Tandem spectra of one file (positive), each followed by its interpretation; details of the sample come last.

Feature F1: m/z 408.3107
> (81.070 6) C6H9+
> (145.101 5) C11H13+
> (159.117 7) C12H15+
> (213.164 9) C16H21+
> (241.195 5)
> (337.252 6) C24H33O+ (loss of H9NO3)
> (355.263 100) C24H35O2+ (loss of 2 H2O + NH3)
> (356.266 30)
> (373.274 29) C24H37O3+ (loss of H2O + NH3)
> (374.277 9)
Annotation: [M+NH4]+ of C24H38O4; a weak lead is 7alpha-hydroxy-3-oxo-5beta-cholan-24-oate, CC(CCC(=O)O)C1CCC2C3C(O)CC4CC(=O)CCC4(C)C3CCC12C or something close to it. Class: Steroids and steroid derivatives. Observed at 225 s.
Candidates for C24H38O4 [M+NH4]+, with the chance of each: Apocholic acid, CC(CCC(=O)O)C1CCC2=C3CCC4CC(O)CCC4(C)C3CC(O)C21C (0.30); 7alpha-hydroxy-3-oxo-5beta-cholan-24-oate, CC(CCC(=O)O)C1CCC2C3C(O)CC4CC(=O)CCC4(C)C3CCC12C (0.12); something else (0.58)

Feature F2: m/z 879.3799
> (72.081 7) C4H10N+
> (145.028 15) C9H5O2+
> (177.055 100) C10H9O3+
> (178.058 9)
> (265.154 20) C14H21N2O3+
> (291.133 14) C15H19N2O4+
> (307.096 6)
> (325.106 15)
> (351.086 18)
> (439.186 10) C24H27N2O6+
Annotation: Ion formula probably C48H55N4O12+. Observed at 228 s.

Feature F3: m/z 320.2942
> (58.066 12) C3H8N+
> (81.070 4) C6H9+
> (91.054 46) C7H7+
> (92.058 3)
> (95.085 3) C7H11+
> (107.085 3) C8H11+
> (121.101 4) C9H13+
> (228.232 23) C14H30NO+ (loss of C7H8)
> (249.185 10)
> (320.294 100) C21H38NO+ (precursor)
Annotation: Ion C21H38NO+, likely [M]+ of C21H38NO; structure open. Class: Benzene and substituted derivatives. Observed at 228 s.
Candidates for C21H38NO [M]+, with the chance of each: benzyl-(12-hydroxydodecyl)-dimethylazanium, C[N+](C)(CCCCCCCCCCCCO)Cc1ccccc1 (0.49); benzyl-(11-hydroxydodecyl)-dimethylazanium, CC(O)CCCCCCCCCC[N+](C)(C)Cc1ccccc1 (0.08); benzyl-(2-hydroxydodecyl)-dimethylazanium, CCCCCCCCCCC(O)C[N+](C)(C)Cc1ccccc1 (0.05); something else (0.38)

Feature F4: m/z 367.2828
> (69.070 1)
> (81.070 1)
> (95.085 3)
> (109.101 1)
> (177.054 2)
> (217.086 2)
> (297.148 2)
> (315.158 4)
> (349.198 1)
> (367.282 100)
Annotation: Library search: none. No formula scored well. Fragments with one fitting formula: 109.101 C8H13+, 95.085 C7H11+, 81.070 C6H9+, 69.070 C5H9+. Observed at 226 s.

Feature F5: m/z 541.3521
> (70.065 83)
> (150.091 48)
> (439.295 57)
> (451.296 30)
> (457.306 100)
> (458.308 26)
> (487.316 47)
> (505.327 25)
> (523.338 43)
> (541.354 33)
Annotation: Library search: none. No formula scored well. Fragments with one fitting formula: 70.065 C4H8N+. Often a marker: 70.065 (proline immonium); isomers are possible. Observed at 228 s.

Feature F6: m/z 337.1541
> (109.101 1)
> (117.033 2)
> (123.117 1)
> (144.081 4)
> (145.028 25) C9H5O2+
> (146.032 3)
> (177.055 100) C10H9O3+ feruloyl acylium
> (178.058 10)
Annotation: [M+H]+ of C20H20N2O3, probably COc1cc(C=CC(=O)NCCc2c[nH]c3ccccc23)ccc1O. Observed at 231 s.
Candidates for C20H20N2O3 [M+H]+, with the chance of each: COc1cc(C=CC(=O)NCCc2c[nH]c3ccccc23)ccc1O (0.76); something else (0.24)

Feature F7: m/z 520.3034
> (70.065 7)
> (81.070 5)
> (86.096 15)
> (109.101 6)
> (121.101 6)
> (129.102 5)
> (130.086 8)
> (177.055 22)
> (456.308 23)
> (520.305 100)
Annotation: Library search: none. Candidate ion formulas, none certain: C32H42NO5+ (88% of fragment height). Fragments with one fitting formula: 121.101 C9H13+, 109.101 C8H13+, 86.096 C5H12N+, 81.070 C6H9+, 70.065 C4H8N+. Often a marker: 86.096 (leucine or isoleucine immonium), 70.065 (proline immonium); isomers are possible. Observed at 225 s.

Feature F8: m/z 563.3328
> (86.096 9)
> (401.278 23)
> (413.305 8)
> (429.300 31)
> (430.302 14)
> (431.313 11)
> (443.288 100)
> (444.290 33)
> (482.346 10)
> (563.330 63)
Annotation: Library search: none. No formula scored well. Neutral losses: C6H10O5 to 401.278. Fragments with one fitting formula: 86.096 C5H12N+. Observed at 229 s.

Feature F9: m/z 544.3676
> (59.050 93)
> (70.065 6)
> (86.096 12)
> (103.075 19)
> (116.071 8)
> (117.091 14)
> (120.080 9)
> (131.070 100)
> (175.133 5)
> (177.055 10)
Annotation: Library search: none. No formula scored well. Fragments with one fitting formula: 120.080 C8H10N+, 116.071 C5H10NO2+, 86.096 C5H12N+, 70.065 C4H8N+, 59.050 C3H7O+. Observed at 228 s.

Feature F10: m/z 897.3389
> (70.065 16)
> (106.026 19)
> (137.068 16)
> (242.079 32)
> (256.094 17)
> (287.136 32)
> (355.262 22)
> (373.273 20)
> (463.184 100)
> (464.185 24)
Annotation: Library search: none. No formula scored well. Fragments with one fitting formula: 70.065 C4H8N+. Often a marker: 70.065 (proline immonium); isomers are possible. Observed at 228 s.

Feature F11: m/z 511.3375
> (72.081 11) C4H10N+
> (150.091 70) C9H12NO+
> (344.259 12) C22H34NO2+
> (413.266 15)
> (439.295 60) C27H39N2O3+ (loss of H8O4)
> (440.298 19)
> (457.305 100) C27H41N2O4+ (loss of 3 H2O)
> (458.309 34)
> (493.327 11) C27H45N2O6+ (loss of H2O)
> (511.339 28) C27H47N2O7+ (precursor)
Annotation: Ion C27H47N2O7+, likely [M+H]+ of C27H46N2O7; structure open. This scan alone may not settle the call. Observed at 232 s.

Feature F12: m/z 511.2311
> (70.065 3)
> (72.081 3)
> (109.101 2)
> (120.065 6)
> (120.080 2)
> (150.091 5)
> (413.266 100) C24H38NaO4+ (loss of H2O4S)
> (414.269 29)
> (457.305 11)
> (458.309 4)
Annotation: Ion C24H40NaO8S+, likely [M+Na]+ of C24H40O8S; structure open. This scan alone may not settle the call. Observed at 227 s.

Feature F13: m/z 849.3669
> (72.081 20) C4H10N+
> (86.097 11) C5H12N+
> (145.028 17) C9H5O2+
> (147.044 68) C9H7O2+
> (177.055 100) C10H9O3+
> (308.066 15) C16H10N3O4+
> (325.106 20)
> (351.087 28)
> (422.159 12) C24H24NO6+
> (439.185 33)
Annotation: Ion formula probably C47H53N4O11+. Observed at 229 s.

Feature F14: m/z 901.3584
> (70.065 12) C4H8N+
> (86.096 17) C5H12N+
> (355.263 16)
> (374.275 7)
> (411.221 24)
> (429.231 26)
> (447.241 99)
> (448.245 20)
> (465.251 100)
> (466.254 17)
Annotation: Ion formula probably C48H54N4NaO12+. Another ion of the same compound would help confirm this. Observed at 233 s.

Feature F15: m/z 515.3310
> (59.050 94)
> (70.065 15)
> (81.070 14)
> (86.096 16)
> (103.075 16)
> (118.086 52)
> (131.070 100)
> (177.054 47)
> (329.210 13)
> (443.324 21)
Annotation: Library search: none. Candidate ion formulas, none certain: C26H47N2O8+ (88% of fragment height). Fragments with one fitting formula: 118.086 C5H12NO2+, 86.096 C5H12N+, 81.070 C6H9+, 70.065 C4H8N+, 59.050 C3H7O+. Often a marker: 86.096 (leucine or isoleucine immonium); isomers are possible. Observed at 231 s.

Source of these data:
Organism: Mus musculus
Mass spectrometer: Q Exactive
Sample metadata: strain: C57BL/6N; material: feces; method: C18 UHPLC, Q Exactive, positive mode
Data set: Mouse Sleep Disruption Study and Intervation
Keywords: Sleep Disruption
